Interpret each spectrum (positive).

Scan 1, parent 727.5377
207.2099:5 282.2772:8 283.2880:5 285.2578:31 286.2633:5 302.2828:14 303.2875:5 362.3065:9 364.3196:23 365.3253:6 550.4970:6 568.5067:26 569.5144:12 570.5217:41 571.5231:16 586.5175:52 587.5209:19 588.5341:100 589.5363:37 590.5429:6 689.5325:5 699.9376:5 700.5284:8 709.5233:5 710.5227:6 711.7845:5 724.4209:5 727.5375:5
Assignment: C40H76N2O7P+; most likely C40H75N2O7P as [M+H]+. No structure assigned. Estimated probability 0.73. RT 15.7 min.
Assigned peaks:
m/z 727.5375 precursor
m/z 709.5233 C40H74N2O6P+ (loss of H2O)
m/z 700.5284 C39H75NO7P+ (loss of HCN)
m/z 588.5341 C38H70NO3+ (loss of C2H6NO4P)
m/z 586.5175 C38H68NO3+ (loss of C2H8NO4P)
m/z 568.5067 C38H66NO2+ (loss of C2H10NO5P)
m/z 364.3196 C23H42NO2+
m/z 362.3065 C23H40NO2+
m/z 302.2828 C21H36N+
m/z 285.2578 C21H33+
m/z 282.2772 C18H36NO+
m/z 207.2099 C15H27+

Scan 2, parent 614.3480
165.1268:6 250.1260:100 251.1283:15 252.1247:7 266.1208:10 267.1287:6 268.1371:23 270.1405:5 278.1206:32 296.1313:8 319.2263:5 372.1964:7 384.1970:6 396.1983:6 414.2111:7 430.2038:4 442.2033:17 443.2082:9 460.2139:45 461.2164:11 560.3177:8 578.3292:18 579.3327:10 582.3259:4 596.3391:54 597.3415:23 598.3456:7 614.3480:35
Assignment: C35H52NO6S+; most likely C35H51NO6S as [M+H]+. No structure assigned. Class: Azoles. Estimated probability 0.80. RT 13.5 min.
Ranked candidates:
0.17 Thuggacin A, CC=C(C)C=C(C)C(O)C(C)C(O)C(O)C1CC=CC=CC(O)CC(O)C(C)c2nc(cs2)C=C(CCCCCC)C(=O)O1 as [M+H-H2O]+
0.04 CC=C(C)C=C(C)C(O)C(C)C(O)C1CCC=CC=CC(=O)CC(O)C(C)c2nc(cs2)C=C(CCCCCC)C(=O)O1 as [M+H]+ (in silico)
0.03 Thuggacin B, CC=C(C)C=C(C)C(O)C(C)C(O)C1OC(=O)C(CCCCCC)=Cc2csc(n2)C(C)C(O)CC(O)C=CC=CCC1O as [M+H-H2O]+
0.76 other
Assigned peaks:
m/z 614.3480 precursor
m/z 596.3391 C35H50NO5S+ (loss of H2O)
m/z 582.3259 C34H48NO5S+ (loss of CH4O)
m/z 578.3292 C35H48NO4S+ (loss of 2 H2O)
m/z 560.3177 C35H46NO3S+ (loss of 3 H2O)
m/z 460.2139 C25H34NO5S+ (loss of C10H18O)
m/z 442.2033 C25H32NO4S+ (loss of C10H20O2)
m/z 430.2038 C24H32NO4S+ (loss of C11H20O2)
m/z 414.2111 C24H32NO3S+
m/z 396.1983 C24H30NO2S+
m/z 384.1970 C23H30NO2S+
m/z 319.2263 C20H31O3+
m/z 296.1313 C15H22NO3S+
m/z 278.1206 C15H20NO2S+
m/z 268.1371 C14H22NO2S+
m/z 266.1208 C14H20NO2S+
m/z 250.1260 C14H20NOS+
m/z 165.1268 C11H17O+

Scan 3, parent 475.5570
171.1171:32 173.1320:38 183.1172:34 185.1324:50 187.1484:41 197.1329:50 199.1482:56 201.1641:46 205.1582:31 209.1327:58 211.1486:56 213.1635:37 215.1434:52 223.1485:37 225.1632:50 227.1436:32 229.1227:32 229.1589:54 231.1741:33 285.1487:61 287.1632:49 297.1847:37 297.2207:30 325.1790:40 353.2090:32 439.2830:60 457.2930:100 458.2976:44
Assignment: By mass alone: 173.1320 C13H17+, 171.1171 C13H15+. RT 13.3 min.

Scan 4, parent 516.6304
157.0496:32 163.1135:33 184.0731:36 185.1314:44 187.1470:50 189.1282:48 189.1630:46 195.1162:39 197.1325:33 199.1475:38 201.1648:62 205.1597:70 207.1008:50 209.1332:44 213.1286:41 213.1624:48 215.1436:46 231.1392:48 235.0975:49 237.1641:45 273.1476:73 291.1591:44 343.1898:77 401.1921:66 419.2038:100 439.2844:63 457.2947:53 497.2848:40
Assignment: Unknown. RT 11.3 min.

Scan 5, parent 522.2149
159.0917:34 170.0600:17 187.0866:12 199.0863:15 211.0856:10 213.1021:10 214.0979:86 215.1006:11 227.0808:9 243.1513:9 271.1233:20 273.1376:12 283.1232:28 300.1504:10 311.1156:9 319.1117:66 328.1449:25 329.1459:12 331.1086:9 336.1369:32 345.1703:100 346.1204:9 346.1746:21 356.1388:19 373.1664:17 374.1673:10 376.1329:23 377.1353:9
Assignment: Likely CSCCC(NC(=O)C(Cc1c[nH]c2ccccc12)NC(=O)C(N)Cc1c[nH]c2ccccc12)C(=O)O or a close isomer (C27H31N5O4S, [M+H]+). Class: Polypeptides. Estimated probability 0.76. RT 5.8 min.
Ranked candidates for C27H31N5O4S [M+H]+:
0.76 CSCCC(NC(=O)C(Cc1c[nH]c2ccccc12)NC(=O)C(N)Cc1c[nH]c2ccccc12)C(=O)O
0.24 other
Assigned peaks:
m/z 345.1703 C21H21N4O+ (loss of C6H11NO3S)
m/z 187.0866 C11H11N2O+
m/z 159.0917 C10H11N2+

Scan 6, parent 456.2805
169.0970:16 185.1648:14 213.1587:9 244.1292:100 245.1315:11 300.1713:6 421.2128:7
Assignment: Tentative composition C21H38N5O6+. The call may need more than this one scan. Estimated probability 0.75. RT 2.5 min.
Assigned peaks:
m/z 244.1292 C10H18N3O4+
m/z 213.1587 C11H21N2O2+
m/z 185.1648 C10H21N2O+
m/z 169.0970 C8H13N2O2+

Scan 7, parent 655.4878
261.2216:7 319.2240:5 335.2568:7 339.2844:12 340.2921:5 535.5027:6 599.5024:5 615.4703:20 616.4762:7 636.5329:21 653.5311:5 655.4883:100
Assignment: Tentative composition C39H68NaO6+. This scan alone may not settle the call. RT 20.2 min.

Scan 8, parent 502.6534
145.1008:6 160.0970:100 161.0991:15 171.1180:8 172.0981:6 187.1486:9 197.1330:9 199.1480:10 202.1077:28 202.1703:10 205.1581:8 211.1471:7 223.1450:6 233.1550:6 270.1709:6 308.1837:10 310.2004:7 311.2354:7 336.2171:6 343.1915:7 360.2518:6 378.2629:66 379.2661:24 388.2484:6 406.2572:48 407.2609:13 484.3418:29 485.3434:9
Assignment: By mass alone: 171.1180 C13H15+, 145.1008 C11H13+. RT 11.1 min.

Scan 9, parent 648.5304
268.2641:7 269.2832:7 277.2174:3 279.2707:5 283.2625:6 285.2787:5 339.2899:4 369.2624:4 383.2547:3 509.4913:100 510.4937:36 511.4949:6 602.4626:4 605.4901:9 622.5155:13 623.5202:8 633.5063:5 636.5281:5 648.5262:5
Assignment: Candidate ion formulas, none certain: C36H75NO6P+ (score 0.30, explains 96%). RT 18.1 min.

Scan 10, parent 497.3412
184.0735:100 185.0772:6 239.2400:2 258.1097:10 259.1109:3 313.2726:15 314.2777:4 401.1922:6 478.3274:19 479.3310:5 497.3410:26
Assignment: Candidate ion formulas, none certain: C26H50NaO7+ (score 0.13, explains 80%). RT 13.1 min.

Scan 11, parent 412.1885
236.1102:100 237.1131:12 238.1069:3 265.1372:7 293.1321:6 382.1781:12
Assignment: Likely Lipothiazole D, CC(C)CCCCCc1nc(C=CC(=O)NCC(=O)NC(CO)C(=O)O)cs1 or a close isomer (C19H29N3O5S, [M+H]+). Estimated probability 0.76. RT 9.8 min.
Assigned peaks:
m/z 382.1781 C18H28N3O4S+ (loss of CH2O)
m/z 293.1321 C15H21N2O2S+ (loss of C4H9NO3)
m/z 265.1372 C14H21N2OS+ (loss of C5H9NO4)
m/z 236.1102 C13H18NOS+ (loss of C6H12N2O4)

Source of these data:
Organism: Sorangium cellulosum
Mass spectrometer: maXis 4G
Run details: extract: culture extract; strain: So ceGT47; medium: A medium; method: SPL-MS2
Dataset: Sorangium cellulosum So ce38 and So ceGT47, various media, auto-MS2 and SPL-MS2
